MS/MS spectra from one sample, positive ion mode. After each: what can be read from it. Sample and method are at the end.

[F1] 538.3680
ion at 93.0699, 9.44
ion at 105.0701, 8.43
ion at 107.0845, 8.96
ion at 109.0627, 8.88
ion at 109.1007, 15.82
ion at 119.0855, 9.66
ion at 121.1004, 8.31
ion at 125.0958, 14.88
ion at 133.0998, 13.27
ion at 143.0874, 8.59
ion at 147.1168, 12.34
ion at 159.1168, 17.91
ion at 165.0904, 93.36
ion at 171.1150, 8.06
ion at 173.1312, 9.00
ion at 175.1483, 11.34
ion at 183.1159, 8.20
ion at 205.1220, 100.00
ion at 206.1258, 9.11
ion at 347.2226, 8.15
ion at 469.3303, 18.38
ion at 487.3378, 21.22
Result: Fragments with one fitting formula: 173.1312 C13H17+, 125.0958 C8H13O+, 119.0855 C9H11+, 109.1007 C8H13+, 107.0845 C8H11+, 93.0699 C7H9+. RT 4.7 min.

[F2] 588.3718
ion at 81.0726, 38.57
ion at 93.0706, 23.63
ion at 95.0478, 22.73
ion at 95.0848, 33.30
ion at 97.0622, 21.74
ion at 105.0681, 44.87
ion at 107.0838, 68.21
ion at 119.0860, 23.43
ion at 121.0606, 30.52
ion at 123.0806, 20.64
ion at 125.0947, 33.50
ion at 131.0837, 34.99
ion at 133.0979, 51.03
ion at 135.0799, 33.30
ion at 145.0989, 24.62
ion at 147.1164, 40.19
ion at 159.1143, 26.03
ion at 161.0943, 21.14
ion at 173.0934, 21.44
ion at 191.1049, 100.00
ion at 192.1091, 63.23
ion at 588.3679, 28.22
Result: Tentative composition C30H54NO10+. This ion alone may not settle the call. Much of the strong signal is not assigned to this ion. RT 4.6 min.

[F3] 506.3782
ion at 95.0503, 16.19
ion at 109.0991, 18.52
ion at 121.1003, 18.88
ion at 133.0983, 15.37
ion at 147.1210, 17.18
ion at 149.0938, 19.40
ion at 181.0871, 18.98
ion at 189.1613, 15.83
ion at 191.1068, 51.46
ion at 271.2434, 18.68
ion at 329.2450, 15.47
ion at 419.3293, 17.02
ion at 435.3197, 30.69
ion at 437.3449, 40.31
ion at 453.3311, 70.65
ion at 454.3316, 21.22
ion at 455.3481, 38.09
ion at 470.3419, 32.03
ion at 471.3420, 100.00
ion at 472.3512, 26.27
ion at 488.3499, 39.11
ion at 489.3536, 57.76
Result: No annotation. RT 4.8 min.

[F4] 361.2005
ion at 93.0746, 1.64
ion at 123.1161, 8.11 "C9H15+"
ion at 149.0654, 1.60
ion at 163.0742, 4.73 "C10H11O2+"
ion at 223.0585, 5.79 "C11H11O5+"
ion at 301.1802, 7.12
ion at 329.1722, 33.37 "C20H25O4+"
ion at 329.2070, 2.70
ion at 330.1793, 4.77 "C20H26O4+•"
ion at 361.1995, 100.00 "C21H29O5+ precursor"
Result: Ion C21H29O5+, likely [M+H]+ of C21H28O5; structure open. (p = 0.84). RT 4.4 min.

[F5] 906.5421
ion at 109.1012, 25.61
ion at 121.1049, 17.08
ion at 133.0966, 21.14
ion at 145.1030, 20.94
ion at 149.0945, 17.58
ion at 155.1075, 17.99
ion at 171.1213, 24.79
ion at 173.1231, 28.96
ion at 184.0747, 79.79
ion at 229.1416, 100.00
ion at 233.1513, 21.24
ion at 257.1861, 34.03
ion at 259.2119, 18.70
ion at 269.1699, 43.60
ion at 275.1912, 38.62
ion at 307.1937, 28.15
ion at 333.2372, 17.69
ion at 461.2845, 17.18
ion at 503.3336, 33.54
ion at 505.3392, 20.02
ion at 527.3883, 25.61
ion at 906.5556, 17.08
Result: Fragments with one fitting formula: 109.1012 C8H13+. RT 4.4 min.

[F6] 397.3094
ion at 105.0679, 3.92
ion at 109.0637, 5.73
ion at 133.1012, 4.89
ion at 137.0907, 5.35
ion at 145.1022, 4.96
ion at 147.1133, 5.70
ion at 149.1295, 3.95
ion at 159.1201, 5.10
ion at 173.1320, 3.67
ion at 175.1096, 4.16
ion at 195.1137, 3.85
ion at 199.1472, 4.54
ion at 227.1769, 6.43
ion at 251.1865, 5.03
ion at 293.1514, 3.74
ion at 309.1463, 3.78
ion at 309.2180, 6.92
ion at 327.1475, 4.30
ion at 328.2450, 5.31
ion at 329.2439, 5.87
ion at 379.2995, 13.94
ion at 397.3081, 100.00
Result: The ion is C27H41O2+. RT 4.4 min.

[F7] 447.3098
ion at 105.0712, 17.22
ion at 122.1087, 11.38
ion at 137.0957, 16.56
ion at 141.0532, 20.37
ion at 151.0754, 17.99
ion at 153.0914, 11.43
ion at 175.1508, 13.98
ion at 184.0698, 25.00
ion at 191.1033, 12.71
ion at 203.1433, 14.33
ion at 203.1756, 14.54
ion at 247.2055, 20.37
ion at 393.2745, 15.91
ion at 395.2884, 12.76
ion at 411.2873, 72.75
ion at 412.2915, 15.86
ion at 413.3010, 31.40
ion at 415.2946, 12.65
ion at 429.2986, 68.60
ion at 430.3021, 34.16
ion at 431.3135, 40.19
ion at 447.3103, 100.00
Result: Losses from the precursor: H2O to 429.2986, 2 H2O to 411.2873. Fragments with one fitting formula: 137.0957 C9H13O+. RT 4.6 min.

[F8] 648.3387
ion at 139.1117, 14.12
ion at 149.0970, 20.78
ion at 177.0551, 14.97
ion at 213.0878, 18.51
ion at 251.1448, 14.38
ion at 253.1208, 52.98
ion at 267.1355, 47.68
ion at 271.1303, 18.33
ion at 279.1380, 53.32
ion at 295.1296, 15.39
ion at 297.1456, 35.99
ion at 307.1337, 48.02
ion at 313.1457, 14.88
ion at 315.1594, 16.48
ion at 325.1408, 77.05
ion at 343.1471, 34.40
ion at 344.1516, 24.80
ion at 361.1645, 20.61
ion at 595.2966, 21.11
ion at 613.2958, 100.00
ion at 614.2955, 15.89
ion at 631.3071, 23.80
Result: Fragments with one fitting formula: 139.1117 C9H15O+. RT 4.8 min.

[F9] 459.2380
ion at 161.0959, 9.22 "C11H13O+"
ion at 177.0898, 22.12 "C11H13O2+"
ion at 223.1137, 10.15
ion at 225.1283, 26.37
ion at 227.1044, 13.48 "C15H15O2+"
ion at 239.1030, 15.25
ion at 241.1209, 19.42 "C16H17O2+"
ion at 251.1407, 29.86 "C18H19O+"
ion at 253.1214, 67.68 "C17H17O2+"
ion at 254.1279, 9.83
ion at 265.1577, 29.54 "C19H21O+"
ion at 267.1770, 10.55
ion at 269.1520, 27.25 "C18H21O2+"
ion at 271.1310, 42.46 "C17H19O3+"
ion at 283.1677, 36.18 "C19H23O2+"
ion at 293.1516, 69.68 "C20H21O2+"
ion at 294.1557, 21.89
ion at 295.1702, 53.76
ion at 311.1629, 100.00 "C20H23O3+"
ion at 312.1699, 21.48 "C20H24O3+•"
ion at 329.1737, 19.57 "C20H25O4+"
ion at 459.2369, 10.15 "C26H35O7+ precursor"
Result: Tentative composition C26H35O7+. (p = 0.57). RT 4.5 min.

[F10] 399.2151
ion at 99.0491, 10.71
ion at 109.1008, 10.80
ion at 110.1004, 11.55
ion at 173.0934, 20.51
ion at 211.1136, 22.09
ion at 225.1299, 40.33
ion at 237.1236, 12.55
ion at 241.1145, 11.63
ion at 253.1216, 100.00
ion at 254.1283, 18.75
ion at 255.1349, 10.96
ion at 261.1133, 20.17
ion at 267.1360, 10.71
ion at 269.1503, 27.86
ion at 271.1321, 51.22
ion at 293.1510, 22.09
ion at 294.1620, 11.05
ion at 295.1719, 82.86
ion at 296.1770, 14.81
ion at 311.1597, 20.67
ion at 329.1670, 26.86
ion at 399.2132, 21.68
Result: Tentative composition C24H31O5+. RT 4.5 min.

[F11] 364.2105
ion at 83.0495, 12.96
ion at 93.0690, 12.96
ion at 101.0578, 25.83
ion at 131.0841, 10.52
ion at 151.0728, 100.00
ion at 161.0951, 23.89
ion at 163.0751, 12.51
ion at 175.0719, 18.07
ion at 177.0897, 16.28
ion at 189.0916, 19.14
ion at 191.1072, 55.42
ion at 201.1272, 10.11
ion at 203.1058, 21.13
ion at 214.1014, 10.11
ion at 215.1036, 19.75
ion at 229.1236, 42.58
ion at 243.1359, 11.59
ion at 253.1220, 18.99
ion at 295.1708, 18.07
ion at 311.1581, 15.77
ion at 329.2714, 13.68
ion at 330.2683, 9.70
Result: Tentative composition C20H30NO5+. RT 4.4 min.

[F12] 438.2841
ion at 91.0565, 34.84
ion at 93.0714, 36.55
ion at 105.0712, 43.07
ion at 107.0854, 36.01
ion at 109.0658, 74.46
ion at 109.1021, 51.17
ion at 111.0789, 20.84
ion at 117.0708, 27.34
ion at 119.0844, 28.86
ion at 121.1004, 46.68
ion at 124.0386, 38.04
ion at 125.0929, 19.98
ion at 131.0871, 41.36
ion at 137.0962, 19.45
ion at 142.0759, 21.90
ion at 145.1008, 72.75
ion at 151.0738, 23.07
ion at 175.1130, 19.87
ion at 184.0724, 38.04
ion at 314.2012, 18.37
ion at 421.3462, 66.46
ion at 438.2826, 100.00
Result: Fragments with one fitting formula: 145.1008 C11H13+, 124.0386 C6H6NO2+, 119.0844 C9H11+, 107.0854 C8H11+. RT 4.6 min.

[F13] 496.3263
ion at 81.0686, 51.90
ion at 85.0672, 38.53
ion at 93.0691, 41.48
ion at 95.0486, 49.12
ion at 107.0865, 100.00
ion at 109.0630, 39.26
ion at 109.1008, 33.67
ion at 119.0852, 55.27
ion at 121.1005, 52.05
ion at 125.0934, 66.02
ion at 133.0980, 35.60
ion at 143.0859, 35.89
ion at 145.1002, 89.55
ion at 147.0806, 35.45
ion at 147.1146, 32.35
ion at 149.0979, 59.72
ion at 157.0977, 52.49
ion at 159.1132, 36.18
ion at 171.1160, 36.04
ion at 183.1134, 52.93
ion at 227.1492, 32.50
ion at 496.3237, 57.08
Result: The ion is C27H46NO7+. RT 4.7 min.

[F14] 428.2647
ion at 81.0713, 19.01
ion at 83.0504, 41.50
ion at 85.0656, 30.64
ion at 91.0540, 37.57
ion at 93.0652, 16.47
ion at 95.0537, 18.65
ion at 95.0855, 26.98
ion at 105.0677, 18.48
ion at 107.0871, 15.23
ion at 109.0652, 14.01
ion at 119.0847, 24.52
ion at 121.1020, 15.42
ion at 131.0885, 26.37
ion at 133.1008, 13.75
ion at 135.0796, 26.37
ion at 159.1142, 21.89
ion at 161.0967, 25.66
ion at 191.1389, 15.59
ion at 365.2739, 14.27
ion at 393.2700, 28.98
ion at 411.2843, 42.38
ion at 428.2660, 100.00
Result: Fragments with one fitting formula: 135.0796 C9H11O+, 119.0847 C9H11+, 95.0855 C7H11+, 91.0540 C7H7+. Possible markers: 91.0540 (benzyl or tropylium). RT 4.5 min.

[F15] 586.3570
ion at 81.0698, 41.77 "C6H9+"
ion at 83.0497, 34.89 "C5H7O+"
ion at 93.0701, 11.82 "C7H9+"
ion at 95.0482, 26.12 "C6H7O+"
ion at 95.0846, 24.13 "C7H11+"
ion at 105.0749, 13.81
ion at 107.0856, 16.56 "C8H11+"
ion at 109.0631, 16.38
ion at 109.0998, 8.72 "C8H13+"
ion at 117.0692, 9.06 "C9H9+"
ion at 123.0785, 12.07
ion at 125.0954, 14.78 "C8H13O+"
ion at 135.0815, 8.19
ion at 145.0998, 12.74 "C11H13+"
ion at 147.0848, 9.69
ion at 147.1146, 11.43
ion at 149.0974, 11.92
ion at 157.1022, 9.16
ion at 161.0952, 9.64 "C11H13O+"
ion at 191.1061, 100.00 "C12H15O2+"
ion at 569.2757, 12.26
ion at 586.3521, 16.86 "C30H52NO10+ precursor"
Result: Tentative composition C30H52NO10+. (p = 0.62). RT 4.7 min.

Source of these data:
Organism: Euphorbia amygdaloides
Mass spectrometer: Maxis II q-TOF
Preparation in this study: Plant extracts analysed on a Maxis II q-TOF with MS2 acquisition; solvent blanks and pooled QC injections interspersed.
Dataset: Various plant parts
Keywords: Euphorbia, LC-MS
